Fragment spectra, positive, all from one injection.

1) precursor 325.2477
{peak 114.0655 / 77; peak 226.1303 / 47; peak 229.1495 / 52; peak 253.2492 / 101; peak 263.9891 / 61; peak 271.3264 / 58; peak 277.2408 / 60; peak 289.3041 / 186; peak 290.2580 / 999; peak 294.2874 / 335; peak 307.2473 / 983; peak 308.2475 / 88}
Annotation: Best ion formula, uncertain: C18H33N2O3+. This scan alone may not settle the call. Much of the strong signal is not assigned to this ion. Elutes at 14.9 min.

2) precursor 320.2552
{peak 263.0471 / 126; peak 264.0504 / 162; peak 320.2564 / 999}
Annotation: Best ion formula, uncertain: C18H35NNaO2+. This ion alone may not settle the call. Elutes at 13.4 min.

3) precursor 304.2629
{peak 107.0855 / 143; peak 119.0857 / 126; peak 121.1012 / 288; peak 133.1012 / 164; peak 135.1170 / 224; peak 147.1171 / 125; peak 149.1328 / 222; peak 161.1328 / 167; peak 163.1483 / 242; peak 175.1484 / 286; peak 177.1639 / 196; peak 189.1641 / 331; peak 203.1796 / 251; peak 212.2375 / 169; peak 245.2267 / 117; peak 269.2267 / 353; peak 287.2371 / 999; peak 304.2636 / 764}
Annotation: Ion C20H34NO+, likely [M+H]+ of C20H33NO; structure open. Elutes at 14.3 min.
Fragment ions: m/z 107.0855 C8H11+; m/z 119.0857 C9H11+; m/z 121.1012 C9H13+; m/z 133.1012 C10H13+; m/z 135.1170 C10H15+; m/z 147.1171 C11H15+; m/z 149.1328 C11H17+; m/z 161.1328 C12H17+; m/z 163.1483 C12H19+; m/z 175.1484 C13H19+; m/z 177.1639 C13H21+; m/z 189.1641 C14H21+; m/z 203.1796 C15H23+; m/z 212.2375 C14H30N+ (C6H4O lost); m/z 245.2267 C18H29+ (C2H5NO lost); m/z 269.2267 C20H29+ (H2O + NH3 lost); m/z 287.2371 C20H31O+ (NH3 lost); m/z 304.2636 C20H34NO+ (precursor)

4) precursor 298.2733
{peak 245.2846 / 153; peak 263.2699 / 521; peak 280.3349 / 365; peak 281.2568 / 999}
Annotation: Best ion formula, uncertain: C18H36NO2+. Much of the strong signal is not assigned to this ion. Elutes at 16.1 min.

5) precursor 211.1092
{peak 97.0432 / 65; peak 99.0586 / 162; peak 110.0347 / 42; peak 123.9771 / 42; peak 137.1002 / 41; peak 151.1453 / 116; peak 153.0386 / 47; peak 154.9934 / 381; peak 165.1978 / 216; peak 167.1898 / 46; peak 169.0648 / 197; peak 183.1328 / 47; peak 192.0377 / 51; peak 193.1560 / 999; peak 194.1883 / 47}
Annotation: Best ion formula, uncertain: C8H20O4P+. This scan alone may not settle the call. Much of the strong signal is not assigned to this ion. Elutes at 14.2 min.

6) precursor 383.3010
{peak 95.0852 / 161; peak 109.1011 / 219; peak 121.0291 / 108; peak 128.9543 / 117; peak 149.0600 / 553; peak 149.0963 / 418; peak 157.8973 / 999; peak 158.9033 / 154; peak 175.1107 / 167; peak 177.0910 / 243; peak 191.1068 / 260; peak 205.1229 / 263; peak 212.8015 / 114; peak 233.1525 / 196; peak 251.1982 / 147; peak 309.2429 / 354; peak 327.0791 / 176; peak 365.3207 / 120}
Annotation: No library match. No confident formula. Low-mass fragments fit 149.0963 C10H13O+, 109.1011 C8H13+, 95.0852 C7H11+. Elutes at 14.9 min.

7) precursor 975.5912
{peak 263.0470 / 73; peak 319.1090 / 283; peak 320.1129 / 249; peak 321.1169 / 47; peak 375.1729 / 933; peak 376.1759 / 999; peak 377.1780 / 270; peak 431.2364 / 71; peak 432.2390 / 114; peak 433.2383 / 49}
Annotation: Best ion formula, uncertain: C58H87O8P2+. What was isolated is the M+2 isotope of that ion. Elutes at 15.9 min.

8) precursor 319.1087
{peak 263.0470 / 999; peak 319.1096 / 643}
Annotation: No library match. Tentative formulas, best first: C17H20O4P+ (93% of fragment height); C18H20ClO3+ (93% of fragment height). If right, neutral C17H19O4P, [M+H]+. Losses from the precursor: C4H8 to 263.0470. Elutes at 16.2 min.

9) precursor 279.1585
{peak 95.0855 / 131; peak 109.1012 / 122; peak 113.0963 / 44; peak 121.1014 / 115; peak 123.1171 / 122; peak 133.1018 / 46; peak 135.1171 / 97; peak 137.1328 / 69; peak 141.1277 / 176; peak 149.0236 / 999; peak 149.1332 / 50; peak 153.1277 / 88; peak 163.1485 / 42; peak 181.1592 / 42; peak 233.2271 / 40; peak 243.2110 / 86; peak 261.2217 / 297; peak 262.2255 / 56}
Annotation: Ion C16H23O4+, likely [M+H]+ of C16H22O4; structure open. Elutes at 13.6 min.
Fragment ions: m/z 95.0855 C7H11+; m/z 109.1012 C8H13+; m/z 113.0963 C7H13O+; m/z 121.1014 C9H13+; m/z 123.1171 C9H15+; m/z 133.1018 C10H13+; m/z 135.1171 C10H15+; m/z 137.1328 C10H17+; m/z 141.1277 C9H17O+; m/z 149.0236 C8H5O3+; m/z 149.1332 C11H17+; m/z 153.1277 C10H17O+; m/z 163.1485 C12H19+; m/z 181.1592 C12H21O+ (C4H2O3 lost)
Possible structures for C16H22O4 [M+H]+ (probability): Dibutyl phthalate, CCCCOC(=O)c1ccccc1C(=O)OCCCC (0.30); Diisobutyl phthalate, CC(C)COC(=O)c1ccccc1C(=O)OCC(C)C (0.10); MEHP, CCCCC(CC)COC(=O)c1ccccc1C(=O)O (0.04); none of these (0.56)

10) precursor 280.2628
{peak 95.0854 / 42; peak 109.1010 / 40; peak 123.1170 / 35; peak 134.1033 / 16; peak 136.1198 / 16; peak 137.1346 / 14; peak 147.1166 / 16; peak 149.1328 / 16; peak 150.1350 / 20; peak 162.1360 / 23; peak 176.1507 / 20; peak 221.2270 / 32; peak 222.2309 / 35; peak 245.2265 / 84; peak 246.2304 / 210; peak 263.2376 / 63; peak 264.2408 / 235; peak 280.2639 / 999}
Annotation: Best ion formula, uncertain: C18H34NO+. Elutes at 13.3 min.

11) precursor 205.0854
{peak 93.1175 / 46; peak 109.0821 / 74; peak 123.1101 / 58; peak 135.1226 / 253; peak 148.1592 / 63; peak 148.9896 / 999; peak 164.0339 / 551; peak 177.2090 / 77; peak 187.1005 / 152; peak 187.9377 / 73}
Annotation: Best ion formula, uncertain: C12H13O3+. This scan alone may not settle the call. Much of the strong signal is not assigned to this ion. Elutes at 13.7 min.

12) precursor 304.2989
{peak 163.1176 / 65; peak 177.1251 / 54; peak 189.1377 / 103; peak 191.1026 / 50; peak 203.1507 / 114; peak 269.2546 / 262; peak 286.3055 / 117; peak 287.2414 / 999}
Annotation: Best ion formula, uncertain: C21H38N+. Much of the strong signal is not assigned to this ion. Elutes at 13.0 min.

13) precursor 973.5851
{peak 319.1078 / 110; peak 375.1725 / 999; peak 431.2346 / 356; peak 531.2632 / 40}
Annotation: Best ion formula, uncertain: C58H87O8P2+. Elutes at 13.8 min.
Fragment ions: m/z 319.1078 C10H25O7P2+; m/z 375.1725 C21H28O4P+
Possible structures for C29H43O4P [2M+H]+ (probability): CC(C)(C)c1cc2c(c(C(C)(C)C)c1)OP(=O)(O)Oc1c(cc(C(C)(C)C)cc1C(C)(C)C)C2 (0.30); none of these (0.70)

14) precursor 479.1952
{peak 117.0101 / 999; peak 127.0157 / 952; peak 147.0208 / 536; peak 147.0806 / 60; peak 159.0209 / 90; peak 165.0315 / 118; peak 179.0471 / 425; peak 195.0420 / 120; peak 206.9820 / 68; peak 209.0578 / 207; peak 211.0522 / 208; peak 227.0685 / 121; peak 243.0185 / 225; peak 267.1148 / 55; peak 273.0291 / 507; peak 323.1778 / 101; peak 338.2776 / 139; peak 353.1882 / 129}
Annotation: Ion C21H37O8P2+, likely [M+H]+ of C21H36O8P2; structure open. Elutes at 16.5 min.
Fragment ions: m/z 127.0157 C2H8O4P+; m/z 147.0208 C5H8O3P+; m/z 147.0806 C10H11O+; m/z 159.0209 C6H8O3P+; m/z 165.0315 C5H10O4P+; m/z 179.0471 C6H12O4P+; m/z 195.0420 C6H12O5P+; m/z 206.9820 C2H9O7P2+; m/z 209.0578 C7H14O5P+; m/z 211.0522 C10H12O3P+; m/z 243.0185 C6H13O6P2+; m/z 267.1148 C14H20O3P+; m/z 273.0291 C7H15O7P2+; m/z 323.1778 C18H28O3P+; m/z 353.1882 C19H30O4P+
Possible structures for C21H36O8P2 [M+H]+ (probability): COP(=O)(OC)OCC1(CO)COP(Oc2ccc(C(C)(C)C)cc2C(C)(C)C)OC1 (in silico) (0.13); none of these (0.87)

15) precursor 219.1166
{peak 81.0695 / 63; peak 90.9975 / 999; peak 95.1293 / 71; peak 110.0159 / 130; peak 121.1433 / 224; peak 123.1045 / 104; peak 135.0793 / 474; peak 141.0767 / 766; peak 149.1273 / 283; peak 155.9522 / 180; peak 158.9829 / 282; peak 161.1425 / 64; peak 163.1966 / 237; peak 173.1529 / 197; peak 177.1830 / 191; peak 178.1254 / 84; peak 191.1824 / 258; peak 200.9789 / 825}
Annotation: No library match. No confident formula. Low-mass fragments fit 81.0695 C6H9+. Elutes at 15.3 min.

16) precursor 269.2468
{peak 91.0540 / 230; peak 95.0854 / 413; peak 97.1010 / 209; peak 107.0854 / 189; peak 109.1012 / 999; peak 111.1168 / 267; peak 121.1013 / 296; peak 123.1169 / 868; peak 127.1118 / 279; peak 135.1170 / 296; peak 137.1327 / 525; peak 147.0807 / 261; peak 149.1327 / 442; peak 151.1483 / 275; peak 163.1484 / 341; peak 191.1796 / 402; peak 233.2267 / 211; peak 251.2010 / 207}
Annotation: Ion C17H33O2+, likely [M+H]+ of C17H32O2; structure open. Elutes at 13.1 min.
Fragment ions: m/z 91.0540 C7H7+; m/z 95.0854 C7H11+; m/z 97.1010 C7H13+; m/z 107.0854 C8H11+; m/z 109.1012 C8H13+; m/z 111.1168 C8H15+; m/z 121.1013 C9H13+; m/z 123.1169 C9H15+; m/z 127.1118 C8H15O+; m/z 135.1170 C10H15+; m/z 137.1327 C10H17+; m/z 151.1483 C11H19+; m/z 191.1796 C14H23+ (C3H10O2 lost); m/z 233.2267 C17H29+ (2 H2O lost)

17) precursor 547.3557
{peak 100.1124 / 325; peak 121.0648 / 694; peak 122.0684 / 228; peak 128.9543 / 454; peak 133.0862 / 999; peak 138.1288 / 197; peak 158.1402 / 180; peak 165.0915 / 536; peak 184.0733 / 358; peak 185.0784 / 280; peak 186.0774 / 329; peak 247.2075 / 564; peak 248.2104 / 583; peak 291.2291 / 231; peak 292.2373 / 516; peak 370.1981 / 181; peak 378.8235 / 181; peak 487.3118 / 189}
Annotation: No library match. No confident formula. Low-mass fragments fit 158.1402 C6H16N5+, 133.0862 C6H13O3+, 121.0648 C8H9O+, 100.1124 C6H14N+. Elutes at 15.4 min.

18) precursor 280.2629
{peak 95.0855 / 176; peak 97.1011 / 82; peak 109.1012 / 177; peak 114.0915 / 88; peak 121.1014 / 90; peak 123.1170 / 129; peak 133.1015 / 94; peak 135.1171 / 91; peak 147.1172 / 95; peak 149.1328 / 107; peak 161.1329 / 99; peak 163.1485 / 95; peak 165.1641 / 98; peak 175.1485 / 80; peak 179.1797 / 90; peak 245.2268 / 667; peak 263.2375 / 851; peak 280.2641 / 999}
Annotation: Ion C18H34NO+, likely [M+H]+ of C18H33NO; structure open. Elutes at 13.6 min.
Fragment ions: m/z 95.0855 C7H11+; m/z 97.1011 C7H13+; m/z 109.1012 C8H13+; m/z 114.0915 C6H12NO+; m/z 121.1014 C9H13+; m/z 123.1170 C9H15+; m/z 133.1015 C10H13+; m/z 135.1171 C10H15+; m/z 147.1172 C11H15+; m/z 149.1328 C11H17+; m/z 163.1485 C12H19+; m/z 165.1641 C12H21+; m/z 179.1797 C13H23+; m/z 245.2268 C18H29+ (H2O + NH3 lost); m/z 263.2375 C18H31O+ (NH3 lost); m/z 280.2641 C18H34NO+ (precursor)

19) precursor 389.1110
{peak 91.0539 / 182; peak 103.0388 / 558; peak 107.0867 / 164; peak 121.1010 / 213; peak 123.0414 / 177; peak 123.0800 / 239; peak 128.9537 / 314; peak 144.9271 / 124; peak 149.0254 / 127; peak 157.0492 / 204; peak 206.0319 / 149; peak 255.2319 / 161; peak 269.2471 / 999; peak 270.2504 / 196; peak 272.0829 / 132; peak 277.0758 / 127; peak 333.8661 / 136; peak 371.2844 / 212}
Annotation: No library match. No confident formula. Low-mass fragments fit 121.1010 C9H13+, 103.0388 C4H7O3+, 91.0539 C7H7+. Elutes at 16.7 min.

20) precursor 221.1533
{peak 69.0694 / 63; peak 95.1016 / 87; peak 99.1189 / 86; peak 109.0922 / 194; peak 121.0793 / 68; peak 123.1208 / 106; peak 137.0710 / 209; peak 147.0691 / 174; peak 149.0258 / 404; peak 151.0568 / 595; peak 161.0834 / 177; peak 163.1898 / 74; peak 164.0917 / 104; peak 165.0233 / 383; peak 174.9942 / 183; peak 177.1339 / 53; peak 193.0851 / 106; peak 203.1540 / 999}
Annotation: Ion formula C14H21O2+; adduct and structure open. This scan alone may not settle the call. Much of the strong signal is not assigned to this ion. Elutes at 12.8 min.

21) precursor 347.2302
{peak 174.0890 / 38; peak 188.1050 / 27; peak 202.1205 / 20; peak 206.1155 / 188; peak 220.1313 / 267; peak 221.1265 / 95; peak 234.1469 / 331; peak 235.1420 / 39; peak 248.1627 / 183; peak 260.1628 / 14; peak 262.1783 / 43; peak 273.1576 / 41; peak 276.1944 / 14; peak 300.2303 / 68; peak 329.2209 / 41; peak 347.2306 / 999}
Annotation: Best ion formula, uncertain: C18H32N2NaO3+. Elutes at 14.8 min.
Fragment ions: m/z 174.0890 C9H13NNaO+; m/z 188.1050 C10H15NNaO+; m/z 202.1205 C11H17NNaO+; m/z 206.1155 C10H17NNaO2+; m/z 220.1313 C11H19NNaO2+; m/z 221.1265 C10H18N2NaO2+; m/z 234.1469 C12H21NNaO2+; m/z 235.1420 C11H20N2NaO2+; m/z 248.1627 C13H23NNaO2+ (C5H9NO lost); m/z 260.1628 C14H23NNaO2+ (C4H9NO lost); m/z 262.1783 C14H25NNaO2+ (C4H7NO lost); m/z 273.1576 C14H22N2NaO2+ (C4H10O lost); m/z 276.1944 C15H27NNaO2+ (C3H5NO lost); m/z 329.2209 C18H30N2NaO2+ (H2O lost); m/z 347.2306 C18H32N2NaO3+ (precursor)

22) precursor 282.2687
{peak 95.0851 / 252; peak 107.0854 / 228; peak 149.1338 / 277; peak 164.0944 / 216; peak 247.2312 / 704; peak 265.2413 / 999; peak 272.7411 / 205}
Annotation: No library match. No confident formula. Elutes at 13.2 min.

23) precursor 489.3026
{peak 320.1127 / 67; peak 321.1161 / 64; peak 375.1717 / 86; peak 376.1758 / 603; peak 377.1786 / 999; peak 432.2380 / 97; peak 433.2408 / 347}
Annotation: Best ion formula, uncertain: C29H44O4P+. What was isolated is the M+2 isotope of that ion. Elutes at 12.6 min.

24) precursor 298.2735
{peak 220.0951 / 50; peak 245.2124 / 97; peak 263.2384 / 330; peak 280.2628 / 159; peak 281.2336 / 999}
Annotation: Ion formula C18H36NO2+; adduct and structure open. Elutes at 15.0 min.

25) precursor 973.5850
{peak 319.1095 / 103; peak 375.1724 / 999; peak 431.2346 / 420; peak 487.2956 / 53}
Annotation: Best ion formula, uncertain: C58H87O8P2+. Elutes at 15.9 min.
Fragment ions: m/z 319.1095 C17H20O4P+; m/z 375.1724 C21H28O4P+; m/z 487.2956 C22H49O7P2+
Possible structures for C29H43O4P [2M+H]+ (probability): CC(C)(C)c1cc2c(c(C(C)(C)C)c1)OP(=O)(O)Oc1c(cc(C(C)(C)C)cc1C(C)(C)C)C2 (0.30); none of these (0.70)

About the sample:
Species: Homo sapiens
Instrument: LTQ Orbitrap Velos
Time: 24 hours
Treatment: MERS-CoV delta35 mutant infection
Material: Calu-3 2B4 cells
Method: lipidomics, positive mode
Title: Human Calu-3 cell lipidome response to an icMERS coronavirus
